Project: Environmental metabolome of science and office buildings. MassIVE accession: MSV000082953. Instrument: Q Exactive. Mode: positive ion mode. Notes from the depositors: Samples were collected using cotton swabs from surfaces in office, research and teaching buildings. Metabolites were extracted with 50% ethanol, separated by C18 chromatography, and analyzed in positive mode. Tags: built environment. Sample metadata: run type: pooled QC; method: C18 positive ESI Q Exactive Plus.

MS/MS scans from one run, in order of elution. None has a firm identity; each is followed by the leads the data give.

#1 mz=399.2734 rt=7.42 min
55.054 18 C4H7+
57.070 75 C4H9+
67.054 18 C5H7+
69.070 19 C5H9+
71.085 50 C5H11+
81.070 38 C6H9+
83.085 32 C6H11+
85.101 28 C6H13+
87.044 100 C4H7O2+
95.085 57 C7H11+
97.101 21 C7H13+
101.096 17 C6H13O+
109.101 37 C8H13+
115.039 72 C5H7O3+
199.073 47
211.205 20 C14H27O+ (C8H12O5 lost)
285.242 33 C17H33O3+ (C5H6O3 lost)
299.161 21
Assignment: Best ion formula, uncertain: C22H39O6+. The call may need more than this one scan.

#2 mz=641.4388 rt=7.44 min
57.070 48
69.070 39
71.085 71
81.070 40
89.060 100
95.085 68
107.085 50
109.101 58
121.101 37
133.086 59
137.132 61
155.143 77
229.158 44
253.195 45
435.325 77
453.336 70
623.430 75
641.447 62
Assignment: Neutral losses: H2O to 623.430. Fragments with one fitting formula: 155.143 C10H19O+, 137.132 C10H17+, 133.086 C6H13O3+, 121.101 C9H13+, 109.101 C8H13+, 107.085 C8H11+, 95.085 C7H11+, 89.060 C4H9O2+, 81.070 C6H9+, 71.085 C5H11+, 69.070 C5H9+, 57.070 C4H9+.

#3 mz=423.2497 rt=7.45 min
152.994 13 C3H6O5P+
162.979 18 C4H4O5P+
180.989 100 C4H6O6P+
181.993 3
199.000 5 C4H8O7P+
222.016 5
237.052 17 C8H14O6P+ (C12H26O lost)
293.114 5 C12H22O6P+ (C8H18O lost)
311.125 5 C12H24O7P+ (C8H16 lost)
367.187 3
Assignment: [M+H]+ of C20H39O7P, probably dibutyl 2-dibutoxyphosphorylbutanedioate, CCCCOC(=O)CC(C(=O)OCCCC)P(=O)(OCCCC)OCCCC.
Structure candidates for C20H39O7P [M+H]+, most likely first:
  dibutyl 2-dibutoxyphosphorylbutanedioate, CCCCOC(=O)CC(C(=O)OCCCC)P(=O)(OCCCC)OCCCC 0.75
  something else 0.25
